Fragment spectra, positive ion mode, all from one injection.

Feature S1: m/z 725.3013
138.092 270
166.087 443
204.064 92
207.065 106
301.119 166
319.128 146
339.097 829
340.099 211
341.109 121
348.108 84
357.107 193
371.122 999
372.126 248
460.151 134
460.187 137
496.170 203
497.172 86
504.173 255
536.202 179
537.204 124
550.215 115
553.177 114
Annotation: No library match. No formula scored well. By mass alone: 138.092 C8H12NO+. RT 3.1 min.

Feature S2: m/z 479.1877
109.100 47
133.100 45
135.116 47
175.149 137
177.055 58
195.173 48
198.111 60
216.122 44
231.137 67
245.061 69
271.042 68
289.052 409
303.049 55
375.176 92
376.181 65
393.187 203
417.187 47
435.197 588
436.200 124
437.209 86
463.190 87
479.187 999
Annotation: Tentative composition C22H32NaO10+. This scan alone may not settle the call. RT 3.1 min.

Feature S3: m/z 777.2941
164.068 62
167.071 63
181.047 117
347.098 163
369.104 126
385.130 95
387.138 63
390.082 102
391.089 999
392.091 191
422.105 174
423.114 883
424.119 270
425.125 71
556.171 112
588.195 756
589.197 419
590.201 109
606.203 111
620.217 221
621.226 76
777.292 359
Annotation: Tentative composition C36H50NaO17+. This ion alone may not settle the call. RT 3.1 min.

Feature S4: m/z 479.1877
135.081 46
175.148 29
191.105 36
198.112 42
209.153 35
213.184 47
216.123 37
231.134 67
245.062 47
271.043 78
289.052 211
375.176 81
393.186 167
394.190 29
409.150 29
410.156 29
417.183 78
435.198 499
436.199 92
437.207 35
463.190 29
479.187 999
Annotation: Ion formula C22H32NaO10+; adduct and structure open. This scan alone may not settle the call. RT 3.2 min.

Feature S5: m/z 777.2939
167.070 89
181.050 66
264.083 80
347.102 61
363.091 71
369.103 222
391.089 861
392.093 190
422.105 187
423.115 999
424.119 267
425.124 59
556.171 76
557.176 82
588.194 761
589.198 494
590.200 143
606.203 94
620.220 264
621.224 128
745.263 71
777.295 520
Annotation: Tentative composition C36H50NaO17+. This ion alone may not settle the call. RT 3.2 min.

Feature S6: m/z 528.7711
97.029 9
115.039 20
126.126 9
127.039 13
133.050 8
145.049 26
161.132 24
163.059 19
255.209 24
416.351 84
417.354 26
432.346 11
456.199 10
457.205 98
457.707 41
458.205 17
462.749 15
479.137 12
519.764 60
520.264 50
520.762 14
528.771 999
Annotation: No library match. No formula scored well. By mass alone: 161.132 C12H17+, 127.039 C6H7O3+, 115.039 C5H7O3+, 97.029 C5H5O2+. RT 3.2 min.

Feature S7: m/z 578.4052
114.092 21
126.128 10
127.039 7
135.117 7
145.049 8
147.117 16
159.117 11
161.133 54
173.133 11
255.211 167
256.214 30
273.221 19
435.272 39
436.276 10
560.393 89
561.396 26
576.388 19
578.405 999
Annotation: Peaks explained: 560.393 C33H54NO6+, 255.211 C19H27+. [M+H]+ of C33H55NO7; probably CC1CCC2(NC1)OC1CC3C4CCC5CC(OC6OC(CO)C(O)C(O)C6O)CCC5(C)C4CCC3(C)C1C2C or a near isomer. Class: Steroids and steroid derivatives. RT 3.2 min.
Structure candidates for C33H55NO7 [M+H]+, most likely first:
- 0.71 CC1CCC2(NC1)OC1CC3C4CCC5CC(OC6OC(CO)C(O)C(O)C6O)CCC5(C)C4CCC3(C)C1C2C
- 0.29 something else

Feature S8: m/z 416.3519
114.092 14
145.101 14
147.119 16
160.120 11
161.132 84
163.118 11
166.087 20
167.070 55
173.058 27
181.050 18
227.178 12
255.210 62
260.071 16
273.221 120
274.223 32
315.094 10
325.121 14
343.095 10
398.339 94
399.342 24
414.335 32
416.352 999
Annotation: Ion formula C27H46NO2+; adduct and structure open. This scan alone may not settle the call. RT 3.2 min.

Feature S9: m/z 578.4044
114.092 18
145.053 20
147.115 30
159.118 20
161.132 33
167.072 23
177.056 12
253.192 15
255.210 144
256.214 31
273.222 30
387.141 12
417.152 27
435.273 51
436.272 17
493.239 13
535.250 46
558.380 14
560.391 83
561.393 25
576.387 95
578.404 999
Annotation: Ion formula C33H56NO7+; adduct and structure open. This scan alone may not settle the call. RT 3.2 min.

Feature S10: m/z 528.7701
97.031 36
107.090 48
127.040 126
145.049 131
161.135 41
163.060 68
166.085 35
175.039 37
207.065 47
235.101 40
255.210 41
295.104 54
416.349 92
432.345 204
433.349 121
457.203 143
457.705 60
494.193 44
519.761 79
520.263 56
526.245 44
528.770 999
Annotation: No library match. No formula scored well. RT 3.3 min.

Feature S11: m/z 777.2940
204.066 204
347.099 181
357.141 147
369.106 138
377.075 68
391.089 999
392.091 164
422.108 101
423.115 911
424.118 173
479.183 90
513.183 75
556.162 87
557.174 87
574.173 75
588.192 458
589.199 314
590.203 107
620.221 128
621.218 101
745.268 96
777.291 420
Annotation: Tentative composition C36H50NaO17+. This ion alone may not settle the call. RT 3.3 min.

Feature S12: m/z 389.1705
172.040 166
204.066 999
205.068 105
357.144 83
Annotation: Likely formula C20H24N2O6 ([M+H]+, ion C20H25N2O6+). RT 3.3 min.

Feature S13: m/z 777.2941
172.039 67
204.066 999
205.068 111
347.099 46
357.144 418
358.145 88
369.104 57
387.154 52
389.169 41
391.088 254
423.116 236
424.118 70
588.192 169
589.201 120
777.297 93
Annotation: Tentative composition C36H50NaO17+. This ion alone may not settle the call. Some main peaks are unassigned, so the spectrum may be mixed. RT 3.3 min.

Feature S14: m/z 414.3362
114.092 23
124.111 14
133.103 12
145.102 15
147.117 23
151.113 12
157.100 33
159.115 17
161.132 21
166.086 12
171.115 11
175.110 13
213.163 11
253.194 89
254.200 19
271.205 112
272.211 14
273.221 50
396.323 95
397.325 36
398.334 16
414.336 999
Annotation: Tentative composition C27H44NO2+. This scan alone may not settle the call. RT 3.4 min.

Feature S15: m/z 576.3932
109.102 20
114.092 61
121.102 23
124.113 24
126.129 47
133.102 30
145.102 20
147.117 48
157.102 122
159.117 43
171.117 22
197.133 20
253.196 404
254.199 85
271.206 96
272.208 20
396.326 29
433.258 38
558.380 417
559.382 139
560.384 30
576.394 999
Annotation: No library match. No formula scored well. By mass alone: 159.117 C12H15+, 157.102 C12H13+, 147.117 C11H15+, 133.102 C10H13+, 126.129 C8H16N+, 124.113 C8H14N+, 121.102 C9H13+, 114.092 C6H12NO+. RT 3.4 min.

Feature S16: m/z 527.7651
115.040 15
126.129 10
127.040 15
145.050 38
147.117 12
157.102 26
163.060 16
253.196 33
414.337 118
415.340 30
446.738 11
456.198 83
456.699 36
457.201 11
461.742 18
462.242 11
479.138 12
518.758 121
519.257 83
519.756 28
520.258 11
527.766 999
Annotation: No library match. No formula scored well. By mass alone: 157.102 C12H13+, 147.117 C11H15+, 126.129 C8H16N+, 115.040 C5H7O3+. RT 3.4 min.

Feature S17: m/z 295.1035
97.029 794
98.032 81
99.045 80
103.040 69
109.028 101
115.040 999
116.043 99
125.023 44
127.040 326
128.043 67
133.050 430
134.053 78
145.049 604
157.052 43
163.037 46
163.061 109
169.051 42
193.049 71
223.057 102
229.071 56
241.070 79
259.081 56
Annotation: Peaks explained: 163.061 C6H11O5+, 145.049 C6H9O4+, 133.050 C5H9O4+, 127.040 C6H7O3+, 115.040 C5H7O3+, 97.029 C5H5O2+. Likely formula C11H18O9 ([M+H]+, ion C11H19O9+). RT 3.4 min.
Structure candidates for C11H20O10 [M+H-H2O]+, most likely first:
- 0.12 Vicianose, OC1COC(OCC2OC(O)C(O)C(O)C2O)C(O)C1O
- 0.88 something else

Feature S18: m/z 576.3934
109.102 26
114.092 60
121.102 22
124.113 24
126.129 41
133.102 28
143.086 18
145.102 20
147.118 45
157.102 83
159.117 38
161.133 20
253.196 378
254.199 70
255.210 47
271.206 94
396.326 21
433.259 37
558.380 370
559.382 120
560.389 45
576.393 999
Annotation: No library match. No formula scored well. By mass alone: 159.117 C12H15+, 147.118 C11H15+, 133.102 C10H13+, 126.129 C8H16N+, 124.113 C8H14N+, 121.102 C9H13+, 114.092 C6H12NO+, 109.102 C8H13+. RT 3.4 min.

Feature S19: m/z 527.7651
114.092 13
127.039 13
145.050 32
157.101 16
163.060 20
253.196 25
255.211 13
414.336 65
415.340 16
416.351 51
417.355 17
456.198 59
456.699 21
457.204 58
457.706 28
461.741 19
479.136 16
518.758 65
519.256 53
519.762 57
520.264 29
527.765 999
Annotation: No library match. No formula scored well. By mass alone: 157.101 C12H13+, 127.039 C6H7O3+, 114.092 C6H12NO+. RT 3.4 min.

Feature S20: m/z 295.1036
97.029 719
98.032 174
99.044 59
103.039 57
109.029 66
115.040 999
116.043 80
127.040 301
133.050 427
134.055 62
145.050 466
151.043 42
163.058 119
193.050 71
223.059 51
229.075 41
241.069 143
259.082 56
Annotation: Likely formula C11H18O9 ([M+H]+, ion C11H19O9+). RT 3.4 min.
Structure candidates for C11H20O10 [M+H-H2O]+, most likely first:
- 0.12 Vicianose, OC1COC(OCC2OC(O)C(O)C(O)C2O)C(O)C1O
- 0.88 something else

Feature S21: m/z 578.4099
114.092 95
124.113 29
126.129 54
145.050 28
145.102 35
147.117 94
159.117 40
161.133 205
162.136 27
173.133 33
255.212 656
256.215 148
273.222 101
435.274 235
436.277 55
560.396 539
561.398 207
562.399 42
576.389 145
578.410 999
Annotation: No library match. No formula scored well. By mass alone: 173.133 C13H17+, 161.133 C12H17+, 159.117 C12H15+, 147.117 C11H15+, 145.102 C11H13+, 126.129 C8H16N+, 114.092 C6H12NO+. RT 3.4 min.

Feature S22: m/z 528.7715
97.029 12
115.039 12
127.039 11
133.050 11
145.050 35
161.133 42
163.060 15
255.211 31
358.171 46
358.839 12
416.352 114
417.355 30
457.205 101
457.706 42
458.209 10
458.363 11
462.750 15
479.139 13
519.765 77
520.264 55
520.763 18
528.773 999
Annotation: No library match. No formula scored well. By mass alone: 161.133 C12H17+, 127.039 C6H7O3+, 115.039 C5H7O3+, 97.029 C5H5O2+. RT 3.5 min.

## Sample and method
Sample origin: Solanum lycopersicum
Mass spectrometer: maXis
Study design: Untargeted LC-MS/MS metabolomics of dissected aerial tissues (leaf, stem, flower, fruit, petiole) of tomato, pepper and Bluewitch nightshade plants, to map metabolite distribution across plant parts for 3D imaging. Tissue types are compared within each species.
Material: wilted petiole
Method: maXis QTOF, C18, positive mode
Title: 3D Nightshade MaXis
Keywords: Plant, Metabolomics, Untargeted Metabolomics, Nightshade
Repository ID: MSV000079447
